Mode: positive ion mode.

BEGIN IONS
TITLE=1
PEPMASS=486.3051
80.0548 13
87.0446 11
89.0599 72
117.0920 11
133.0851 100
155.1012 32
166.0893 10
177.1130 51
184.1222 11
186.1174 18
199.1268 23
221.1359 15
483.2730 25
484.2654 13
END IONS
Tentative composition C25H44NO8+. Retention 3.5 min.
Assigned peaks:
  87.0446 C4H7O2+
  89.0599 C4H9O2+

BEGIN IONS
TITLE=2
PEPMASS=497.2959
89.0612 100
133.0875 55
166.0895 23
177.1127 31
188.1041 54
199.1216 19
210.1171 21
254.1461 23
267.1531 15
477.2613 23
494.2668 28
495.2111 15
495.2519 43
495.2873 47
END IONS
Tentative composition C23H45O11+. This scan alone may not settle the call. Much of the strong signal is not assigned to this ion. Retention 3.5 min.

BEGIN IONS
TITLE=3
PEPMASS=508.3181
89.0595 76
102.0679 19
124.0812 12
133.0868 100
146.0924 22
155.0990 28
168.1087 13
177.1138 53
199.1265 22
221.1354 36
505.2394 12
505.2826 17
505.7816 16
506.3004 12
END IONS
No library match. No formula scored well. Small ions: 146.0924 C5H12N3O2+, 89.0595 C4H9O2+. Retention 3.5 min.

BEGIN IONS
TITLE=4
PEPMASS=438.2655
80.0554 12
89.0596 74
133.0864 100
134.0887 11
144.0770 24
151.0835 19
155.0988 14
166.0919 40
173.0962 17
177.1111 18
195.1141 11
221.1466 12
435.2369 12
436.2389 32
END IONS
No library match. No formula scored well. Small ions: 89.0596 C4H9O2+. Retention 3.5 min.

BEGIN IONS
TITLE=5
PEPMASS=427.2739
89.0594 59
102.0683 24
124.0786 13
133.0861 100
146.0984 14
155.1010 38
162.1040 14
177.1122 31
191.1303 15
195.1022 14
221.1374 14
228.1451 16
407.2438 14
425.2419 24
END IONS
Tentative composition C20H43O7S+. This scan alone may not settle the call. Retention 3.5 min.
Possible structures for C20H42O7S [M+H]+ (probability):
  2-[2-(2-tetradecoxyethoxy)ethoxy]ethyl hydrogen sulfate, CCCCCCCCCCCCCCOCCOCCOCCOS(=O)(=O)O (0.22)
  OCCOCCOCCOCCOCCOCCOCCCCCCCCS (0.03)
  none of these (0.75)
Assigned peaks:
  89.0594 C4H9O2+
  162.1040 C11H14O+•
  195.1022 C11H15O3+
  221.1374 C10H21O5+

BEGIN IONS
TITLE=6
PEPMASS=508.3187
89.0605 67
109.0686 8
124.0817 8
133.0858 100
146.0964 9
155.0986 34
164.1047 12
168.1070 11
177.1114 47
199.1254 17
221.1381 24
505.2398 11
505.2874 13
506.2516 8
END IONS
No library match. No formula scored well. Small ions: 146.0964 C10H12N+. Retention 3.6 min.

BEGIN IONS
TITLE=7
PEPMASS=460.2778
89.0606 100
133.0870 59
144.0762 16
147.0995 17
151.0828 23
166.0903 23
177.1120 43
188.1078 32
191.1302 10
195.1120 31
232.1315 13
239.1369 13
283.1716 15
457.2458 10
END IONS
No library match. No formula scored well. Small ions: 144.0762 C5H10N3O2+. Retention 3.6 min.

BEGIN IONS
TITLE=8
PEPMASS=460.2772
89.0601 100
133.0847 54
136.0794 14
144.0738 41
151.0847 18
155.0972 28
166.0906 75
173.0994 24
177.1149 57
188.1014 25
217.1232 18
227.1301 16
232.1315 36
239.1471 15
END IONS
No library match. No formula scored well. Small ions: 89.0601 C4H9O2+. Retention 3.6 min.

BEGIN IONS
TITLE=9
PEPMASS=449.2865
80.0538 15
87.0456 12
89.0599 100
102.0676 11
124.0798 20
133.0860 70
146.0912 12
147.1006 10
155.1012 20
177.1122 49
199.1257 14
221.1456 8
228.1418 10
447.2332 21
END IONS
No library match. No formula scored well. Small ions: 89.0599 C4H9O2+. Retention 3.6 min.

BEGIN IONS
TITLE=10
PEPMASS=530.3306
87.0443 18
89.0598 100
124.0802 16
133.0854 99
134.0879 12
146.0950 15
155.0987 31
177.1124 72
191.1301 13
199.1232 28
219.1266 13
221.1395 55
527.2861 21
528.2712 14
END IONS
Tentative composition C27H48NO9+. This scan alone may not settle the call. Retention 3.6 min.
Assigned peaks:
  87.0443 C4H7O2+
  89.0598 C4H9O2+
  191.1301 C12H17NO+•

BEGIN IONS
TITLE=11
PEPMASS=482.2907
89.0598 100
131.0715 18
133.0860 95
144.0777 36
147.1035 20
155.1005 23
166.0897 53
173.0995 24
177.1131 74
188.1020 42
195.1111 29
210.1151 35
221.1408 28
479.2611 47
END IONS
Tentative composition C29H40NO5+. Retention 3.6 min.

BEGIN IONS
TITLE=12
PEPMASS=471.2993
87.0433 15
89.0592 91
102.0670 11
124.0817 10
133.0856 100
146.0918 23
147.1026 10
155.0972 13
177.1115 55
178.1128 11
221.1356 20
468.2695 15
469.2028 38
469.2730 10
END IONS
Tentative composition C21H44NO10+. What was isolated is the M+1 isotope of that ion. Retention 3.6 min.

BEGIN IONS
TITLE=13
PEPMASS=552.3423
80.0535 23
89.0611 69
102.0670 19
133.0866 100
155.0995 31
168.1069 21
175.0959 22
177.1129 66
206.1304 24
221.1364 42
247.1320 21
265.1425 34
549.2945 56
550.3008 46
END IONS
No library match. No formula scored well. Retention 3.6 min.

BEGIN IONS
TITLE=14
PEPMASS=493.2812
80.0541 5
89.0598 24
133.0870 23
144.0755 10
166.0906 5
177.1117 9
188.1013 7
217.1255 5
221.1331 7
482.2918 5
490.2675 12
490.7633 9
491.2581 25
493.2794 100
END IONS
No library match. No formula scored well. Small ions: 89.0598 C4H9O2+. Retention 3.6 min.

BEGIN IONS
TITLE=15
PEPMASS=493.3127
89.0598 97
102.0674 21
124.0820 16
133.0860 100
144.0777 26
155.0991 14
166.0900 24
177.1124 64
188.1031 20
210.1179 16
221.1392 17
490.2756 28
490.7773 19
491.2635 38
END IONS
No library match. No formula scored well. Small ions: 89.0598 C4H9O2+. Retention 3.6 min.

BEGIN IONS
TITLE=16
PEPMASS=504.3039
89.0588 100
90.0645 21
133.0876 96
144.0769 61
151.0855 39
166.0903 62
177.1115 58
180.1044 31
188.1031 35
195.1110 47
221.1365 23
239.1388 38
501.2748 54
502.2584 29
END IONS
Tentative composition C21H46NO12+. This scan alone may not settle the call. Retention 3.6 min.

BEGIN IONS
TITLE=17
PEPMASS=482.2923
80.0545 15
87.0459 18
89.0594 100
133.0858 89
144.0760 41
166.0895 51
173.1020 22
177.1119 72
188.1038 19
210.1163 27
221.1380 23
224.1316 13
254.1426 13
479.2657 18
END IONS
Tentative composition C29H40NO5+. Retention 3.6 min.

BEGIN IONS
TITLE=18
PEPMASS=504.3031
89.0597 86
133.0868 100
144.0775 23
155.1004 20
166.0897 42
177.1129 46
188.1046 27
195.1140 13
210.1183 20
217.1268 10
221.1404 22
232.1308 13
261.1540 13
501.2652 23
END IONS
The ion is C21H46NO12+. This scan alone may not settle the call. Retention 3.7 min.
Assigned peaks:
  89.0597 C4H9O2+
  221.1404 C13H19NO2+•

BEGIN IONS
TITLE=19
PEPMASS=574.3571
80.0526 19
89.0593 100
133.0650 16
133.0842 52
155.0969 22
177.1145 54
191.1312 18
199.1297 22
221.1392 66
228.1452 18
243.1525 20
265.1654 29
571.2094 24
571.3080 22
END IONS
Tentative composition C29H52NO10+. Retention 3.7 min.

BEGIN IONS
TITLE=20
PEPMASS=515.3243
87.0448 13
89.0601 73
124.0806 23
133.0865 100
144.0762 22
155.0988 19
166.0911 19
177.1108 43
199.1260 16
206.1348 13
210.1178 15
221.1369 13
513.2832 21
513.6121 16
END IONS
Tentative composition C23H48NO11+. What was isolated is the M+1 isotope of that ion. Retention 3.7 min.

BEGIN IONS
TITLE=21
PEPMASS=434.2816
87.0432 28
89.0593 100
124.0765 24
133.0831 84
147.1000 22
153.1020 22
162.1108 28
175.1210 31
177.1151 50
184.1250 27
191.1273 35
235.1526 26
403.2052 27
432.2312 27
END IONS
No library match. No formula scored well. Small ions: 153.1020 C8H13N2O+, 89.0593 C4H9O2+. Retention 3.7 min.

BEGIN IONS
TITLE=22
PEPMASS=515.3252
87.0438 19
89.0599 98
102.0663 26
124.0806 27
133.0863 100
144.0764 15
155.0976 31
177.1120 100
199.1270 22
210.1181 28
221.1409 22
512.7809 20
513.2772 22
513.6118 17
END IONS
Tentative composition C23H48NO11+. What was isolated is the M+1 isotope of that ion. Retention 3.7 min.

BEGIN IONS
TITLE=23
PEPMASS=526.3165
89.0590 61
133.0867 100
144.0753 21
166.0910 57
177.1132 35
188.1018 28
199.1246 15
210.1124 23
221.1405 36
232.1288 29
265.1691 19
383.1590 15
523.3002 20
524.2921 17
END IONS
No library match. No formula scored well. Small ions: 89.0590 C4H9O2+. Retention 3.7 min.

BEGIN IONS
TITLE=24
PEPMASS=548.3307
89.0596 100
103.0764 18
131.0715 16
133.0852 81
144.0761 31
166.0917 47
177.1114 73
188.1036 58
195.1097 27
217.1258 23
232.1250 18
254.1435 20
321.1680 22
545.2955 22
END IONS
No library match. No formula scored well. Small ions: 144.0761 C5H10N3O2+, 89.0596 C4H9O2+. Retention 3.7 min.

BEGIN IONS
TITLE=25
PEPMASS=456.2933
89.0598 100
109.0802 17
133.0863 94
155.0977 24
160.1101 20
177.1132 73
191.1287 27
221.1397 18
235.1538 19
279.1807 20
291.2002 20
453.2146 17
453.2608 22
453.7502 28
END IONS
Tentative composition C24H42NO7+. This scan alone may not settle the call. Retention 3.7 min.

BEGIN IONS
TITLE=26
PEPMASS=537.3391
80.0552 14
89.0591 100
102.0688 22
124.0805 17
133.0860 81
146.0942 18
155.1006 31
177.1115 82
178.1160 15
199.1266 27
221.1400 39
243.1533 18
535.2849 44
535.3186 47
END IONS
Tentative composition C27H54O6PS+. This scan alone may not settle the call. Retention 3.7 min.

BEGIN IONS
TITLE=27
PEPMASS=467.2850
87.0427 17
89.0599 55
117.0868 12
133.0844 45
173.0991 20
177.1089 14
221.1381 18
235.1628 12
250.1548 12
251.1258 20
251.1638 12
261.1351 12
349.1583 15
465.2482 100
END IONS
Tentative composition C22H43O10+. This scan alone may not settle the call. Much of the strong signal is not assigned to this ion. Retention 3.7 min.

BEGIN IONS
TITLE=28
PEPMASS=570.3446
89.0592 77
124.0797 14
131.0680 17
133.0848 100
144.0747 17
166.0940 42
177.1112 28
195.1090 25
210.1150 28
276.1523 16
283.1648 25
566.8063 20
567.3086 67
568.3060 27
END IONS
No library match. No formula scored well. Small ions: 89.0592 C4H9O2+. Retention 3.7 min.

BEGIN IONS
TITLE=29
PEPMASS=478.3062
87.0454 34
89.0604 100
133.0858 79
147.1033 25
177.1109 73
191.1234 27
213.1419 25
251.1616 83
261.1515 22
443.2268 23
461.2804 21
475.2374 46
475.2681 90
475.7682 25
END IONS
Tentative composition C29H40N3O3+. Retention 3.7 min.
